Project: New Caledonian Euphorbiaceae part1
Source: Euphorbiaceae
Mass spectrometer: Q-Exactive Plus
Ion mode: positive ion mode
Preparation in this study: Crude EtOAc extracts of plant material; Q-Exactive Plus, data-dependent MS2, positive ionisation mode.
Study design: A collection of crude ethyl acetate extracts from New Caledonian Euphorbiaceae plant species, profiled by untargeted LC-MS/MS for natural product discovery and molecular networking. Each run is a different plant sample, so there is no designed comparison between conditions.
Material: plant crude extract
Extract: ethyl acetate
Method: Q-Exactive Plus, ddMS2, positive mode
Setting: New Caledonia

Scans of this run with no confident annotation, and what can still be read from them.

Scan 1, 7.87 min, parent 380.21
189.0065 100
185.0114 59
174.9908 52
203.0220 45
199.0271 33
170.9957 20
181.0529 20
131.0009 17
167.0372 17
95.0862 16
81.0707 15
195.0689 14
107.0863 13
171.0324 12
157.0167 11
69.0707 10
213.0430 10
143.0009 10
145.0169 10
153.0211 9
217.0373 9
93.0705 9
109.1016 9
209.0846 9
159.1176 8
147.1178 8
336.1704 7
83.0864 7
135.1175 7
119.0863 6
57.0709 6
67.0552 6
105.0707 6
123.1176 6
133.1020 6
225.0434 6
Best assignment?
Likely metal adduct ion. Estimated probability 0.54.

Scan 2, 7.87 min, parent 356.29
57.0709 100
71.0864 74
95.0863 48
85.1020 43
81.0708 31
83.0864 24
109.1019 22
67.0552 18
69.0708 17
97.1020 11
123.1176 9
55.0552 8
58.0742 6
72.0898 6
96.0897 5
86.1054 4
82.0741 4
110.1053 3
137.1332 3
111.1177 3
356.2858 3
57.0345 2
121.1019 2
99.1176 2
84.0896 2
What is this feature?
Tentative composition C21H39O4+. What was isolated is the M+1 isotope of that ion. Estimated probability 0.58.

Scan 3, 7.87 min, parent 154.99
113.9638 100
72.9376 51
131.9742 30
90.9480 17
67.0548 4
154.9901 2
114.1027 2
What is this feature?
Likely inorganic or metal-containing ion. Estimated probability 0.80.

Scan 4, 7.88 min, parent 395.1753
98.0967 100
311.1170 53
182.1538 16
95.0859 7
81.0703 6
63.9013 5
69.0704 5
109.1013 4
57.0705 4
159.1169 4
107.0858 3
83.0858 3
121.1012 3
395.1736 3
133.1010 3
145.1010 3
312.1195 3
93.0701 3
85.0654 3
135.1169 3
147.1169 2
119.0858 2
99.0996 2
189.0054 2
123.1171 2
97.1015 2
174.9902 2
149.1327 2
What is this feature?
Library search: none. No confident formula. By mass alone: 98.0967 C6H12N+, 95.0859 C7H11+, 81.0703 C6H9+.

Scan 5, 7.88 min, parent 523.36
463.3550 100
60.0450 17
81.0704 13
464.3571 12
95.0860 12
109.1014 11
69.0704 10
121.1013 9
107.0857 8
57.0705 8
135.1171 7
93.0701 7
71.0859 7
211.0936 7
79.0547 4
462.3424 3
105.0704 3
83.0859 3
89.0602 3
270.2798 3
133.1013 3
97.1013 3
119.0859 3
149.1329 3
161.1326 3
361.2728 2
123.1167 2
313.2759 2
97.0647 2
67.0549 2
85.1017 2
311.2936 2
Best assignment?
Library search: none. No confident formula. By mass alone: 109.1014 C8H13+, 107.0857 C8H11+, 95.0860 C7H11+, 93.0701 C7H9+, 81.0704 C6H9+, 71.0859 C5H11+, 69.0704 C5H9+, 60.0450 C2H6NO+, 57.0705 C4H9+.

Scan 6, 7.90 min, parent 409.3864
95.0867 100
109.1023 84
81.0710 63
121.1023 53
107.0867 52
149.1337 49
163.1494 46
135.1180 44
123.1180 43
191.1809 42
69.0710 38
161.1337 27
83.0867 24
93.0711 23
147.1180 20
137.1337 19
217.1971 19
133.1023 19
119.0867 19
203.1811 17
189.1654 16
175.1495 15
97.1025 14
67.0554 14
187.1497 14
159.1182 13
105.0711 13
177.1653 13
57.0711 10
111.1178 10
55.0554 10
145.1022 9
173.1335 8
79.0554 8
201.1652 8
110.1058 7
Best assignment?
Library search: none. No confident formula. By mass alone: 173.1335 C13H17+, 161.1337 C12H17+, 145.1022 C11H13+, 111.1178 C8H15+.

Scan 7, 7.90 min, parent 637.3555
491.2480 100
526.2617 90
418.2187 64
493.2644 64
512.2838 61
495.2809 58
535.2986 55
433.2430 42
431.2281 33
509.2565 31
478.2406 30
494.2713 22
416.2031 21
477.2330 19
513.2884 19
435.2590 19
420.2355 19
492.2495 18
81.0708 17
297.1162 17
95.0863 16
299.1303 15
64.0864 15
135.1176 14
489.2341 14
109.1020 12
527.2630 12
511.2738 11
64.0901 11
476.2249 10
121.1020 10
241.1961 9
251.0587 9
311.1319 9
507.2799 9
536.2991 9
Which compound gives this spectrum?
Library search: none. No confident formula. By mass alone: 109.1020 C8H13+, 95.0863 C7H11+, 81.0708 C6H9+.

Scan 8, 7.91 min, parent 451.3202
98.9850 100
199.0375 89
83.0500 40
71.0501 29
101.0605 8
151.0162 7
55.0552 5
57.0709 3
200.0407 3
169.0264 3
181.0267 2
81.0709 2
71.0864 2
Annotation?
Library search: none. No confident formula. By mass alone: 101.0605 C5H9O2+, 83.0500 C5H7O+, 71.0501 C4H7O+.

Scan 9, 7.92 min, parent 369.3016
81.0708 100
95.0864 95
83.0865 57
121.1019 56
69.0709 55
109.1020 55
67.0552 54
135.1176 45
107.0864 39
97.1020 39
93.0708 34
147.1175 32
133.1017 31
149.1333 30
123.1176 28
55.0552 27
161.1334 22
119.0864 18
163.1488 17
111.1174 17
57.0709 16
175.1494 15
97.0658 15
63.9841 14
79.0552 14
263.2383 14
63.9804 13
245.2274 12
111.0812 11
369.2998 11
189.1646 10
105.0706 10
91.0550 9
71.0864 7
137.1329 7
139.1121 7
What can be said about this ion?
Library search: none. No confident formula. By mass alone: 163.1488 C12H19+, 161.1334 C12H17+, 149.1333 C11H17+, 139.1121 C9H15O+, 137.1329 C10H17+, 119.0864 C9H11+, 111.1174 C8H15+, 111.0812 C7H11O+, 109.1020 C8H13+, 107.0864 C8H11+, 105.0706 C8H9+, 97.1020 C7H13+, 97.0658 C6H9O+, 95.0864 C7H11+, 93.0708 C7H9+, 91.0550 C7H7+, 83.0865 C6H11+, 81.0708 C6H9+, 79.0552 C6H7+, 71.0864 C5H11+, 69.0709 C5H9+, 67.0552 C5H7+, 57.0709 C4H9+, 55.0552 C4H7+.

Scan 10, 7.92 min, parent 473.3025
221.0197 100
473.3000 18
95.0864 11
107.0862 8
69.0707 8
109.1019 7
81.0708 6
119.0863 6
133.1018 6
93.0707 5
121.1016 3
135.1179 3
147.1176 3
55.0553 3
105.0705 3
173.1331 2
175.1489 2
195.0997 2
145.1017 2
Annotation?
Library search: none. No confident formula. By mass alone: 119.0863 C9H11+, 109.1019 C8H13+, 107.0862 C8H11+, 95.0864 C7H11+, 93.0707 C7H9+, 81.0708 C6H9+, 69.0707 C5H9+.

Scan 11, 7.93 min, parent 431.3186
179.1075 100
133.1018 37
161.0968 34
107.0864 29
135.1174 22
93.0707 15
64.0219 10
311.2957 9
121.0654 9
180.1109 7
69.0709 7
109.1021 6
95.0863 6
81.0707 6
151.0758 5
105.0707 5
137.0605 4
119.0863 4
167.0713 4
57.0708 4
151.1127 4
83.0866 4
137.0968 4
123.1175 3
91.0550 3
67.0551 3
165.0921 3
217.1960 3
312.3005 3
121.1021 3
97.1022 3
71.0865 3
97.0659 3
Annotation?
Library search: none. No confident formula. By mass alone: 121.0654 C8H9O+, 109.1021 C8H13+, 107.0864 C8H11+, 95.0863 C7H11+, 93.0707 C7H9+, 81.0707 C6H9+.

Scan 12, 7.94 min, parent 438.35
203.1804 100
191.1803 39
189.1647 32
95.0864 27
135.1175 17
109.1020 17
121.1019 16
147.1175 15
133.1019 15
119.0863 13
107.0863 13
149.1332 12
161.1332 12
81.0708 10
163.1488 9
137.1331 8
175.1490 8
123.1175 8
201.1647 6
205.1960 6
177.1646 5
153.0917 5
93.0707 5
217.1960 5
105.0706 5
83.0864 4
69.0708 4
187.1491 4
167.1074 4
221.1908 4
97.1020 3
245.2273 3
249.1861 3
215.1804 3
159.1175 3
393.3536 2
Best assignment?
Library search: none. No confident formula. By mass alone: 163.1488 C12H19+, 161.1332 C12H17+, 149.1332 C11H17+, 137.1331 C10H17+, 119.0863 C9H11+, 109.1020 C8H13+, 107.0863 C8H11+, 95.0864 C7H11+, 93.0707 C7H9+, 81.0708 C6H9+.

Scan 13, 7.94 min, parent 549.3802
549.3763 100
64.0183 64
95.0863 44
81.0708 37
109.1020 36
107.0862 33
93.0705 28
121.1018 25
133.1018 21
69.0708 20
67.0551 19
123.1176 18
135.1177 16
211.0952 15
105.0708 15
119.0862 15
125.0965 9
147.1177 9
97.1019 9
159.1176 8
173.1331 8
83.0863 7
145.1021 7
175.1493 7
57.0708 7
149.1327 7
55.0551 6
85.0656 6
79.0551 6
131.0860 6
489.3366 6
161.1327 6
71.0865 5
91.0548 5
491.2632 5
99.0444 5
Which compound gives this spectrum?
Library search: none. No confident formula. By mass alone: 173.1331 C13H17+, 161.1327 C12H17+, 159.1176 C12H15+, 149.1327 C11H17+, 145.1021 C11H13+, 131.0860 C10H11+, 125.0965 C8H13O+, 119.0862 C9H11+, 109.1020 C8H13+, 107.0862 C8H11+, 105.0708 C8H9+, 99.0444 C5H7O2+, 97.1019 C7H13+, 95.0863 C7H11+, 93.0705 C7H9+, 91.0548 C7H7+, 85.0656 C5H9O+, 83.0863 C6H11+, 81.0708 C6H9+, 79.0551 C6H7+, 71.0865 C5H11+, 69.0708 C5H9+, 67.0551 C5H7+, 64.0183 C4H2N+, 57.0708 C4H9+, 55.0551 C4H7+.

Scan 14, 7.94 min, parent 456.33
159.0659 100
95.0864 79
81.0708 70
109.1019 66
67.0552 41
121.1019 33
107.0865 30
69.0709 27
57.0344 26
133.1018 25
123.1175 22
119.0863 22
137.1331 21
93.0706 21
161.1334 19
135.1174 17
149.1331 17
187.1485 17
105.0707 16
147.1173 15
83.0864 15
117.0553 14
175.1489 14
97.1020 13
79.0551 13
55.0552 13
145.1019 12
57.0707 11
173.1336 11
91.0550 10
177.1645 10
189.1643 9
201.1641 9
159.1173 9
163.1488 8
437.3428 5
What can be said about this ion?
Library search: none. No confident formula. By mass alone: 173.1336 C13H17+, 163.1488 C12H19+, 161.1334 C12H17+, 159.1173 C12H15+, 149.1331 C11H17+, 145.1019 C11H13+, 137.1331 C10H17+, 119.0863 C9H11+, 117.0553 C5H9O3+, 109.1019 C8H13+, 107.0865 C8H11+, 105.0707 C8H9+, 97.1020 C7H13+, 95.0864 C7H11+, 93.0706 C7H9+, 91.0550 C7H7+, 83.0864 C6H11+, 81.0708 C6H9+, 79.0551 C6H7+, 69.0709 C5H9+, 67.0552 C5H7+, 57.0707 C4H9+, 57.0344 C3H5O+, 55.0552 C4H7+.

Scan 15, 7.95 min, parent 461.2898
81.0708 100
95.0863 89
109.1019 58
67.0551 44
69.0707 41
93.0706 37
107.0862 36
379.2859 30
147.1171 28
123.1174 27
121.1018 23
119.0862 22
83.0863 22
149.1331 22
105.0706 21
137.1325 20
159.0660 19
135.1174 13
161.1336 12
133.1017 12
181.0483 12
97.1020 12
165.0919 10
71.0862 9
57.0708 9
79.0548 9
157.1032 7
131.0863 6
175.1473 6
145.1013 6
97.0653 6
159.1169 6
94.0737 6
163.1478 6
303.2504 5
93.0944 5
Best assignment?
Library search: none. No confident formula. By mass alone: 165.0919 C10H13O2+, 163.1478 C12H19+, 161.1336 C12H17+, 159.1169 C12H15+, 149.1331 C11H17+, 145.1013 C11H13+, 137.1325 C10H17+, 131.0863 C10H11+, 119.0862 C9H11+, 109.1019 C8H13+, 107.0862 C8H11+, 105.0706 C8H9+, 97.1020 C7H13+, 97.0653 C6H9O+, 95.0863 C7H11+, 93.0706 C7H9+, 83.0863 C6H11+, 81.0708 C6H9+, 79.0548 C6H7+, 71.0862 C5H11+, 69.0707 C5H9+, 67.0551 C5H7+, 57.0708 C4H9+.

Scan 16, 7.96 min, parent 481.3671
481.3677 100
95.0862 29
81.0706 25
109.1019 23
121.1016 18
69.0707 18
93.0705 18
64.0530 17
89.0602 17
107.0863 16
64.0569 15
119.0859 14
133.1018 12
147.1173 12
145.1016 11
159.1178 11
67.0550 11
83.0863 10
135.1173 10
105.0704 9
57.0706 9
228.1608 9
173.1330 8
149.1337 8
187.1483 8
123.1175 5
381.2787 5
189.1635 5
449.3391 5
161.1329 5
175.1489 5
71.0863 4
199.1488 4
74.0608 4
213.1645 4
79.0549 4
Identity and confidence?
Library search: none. No confident formula. By mass alone: 173.1330 C13H17+, 161.1329 C12H17+, 159.1178 C12H15+, 145.1016 C11H13+, 119.0859 C9H11+, 109.1019 C8H13+, 107.0863 C8H11+, 105.0704 C8H9+, 95.0862 C7H11+, 93.0705 C7H9+, 89.0602 C4H9O2+, 83.0863 C6H11+, 81.0706 C6H9+, 79.0549 C6H7+, 74.0608 C3H8NO+, 71.0863 C5H11+, 69.0707 C5H9+, 67.0550 C5H7+, 57.0706 C4H9+. Often a marker: 89.0602 (polyethylene glycol unit); isomers are possible.
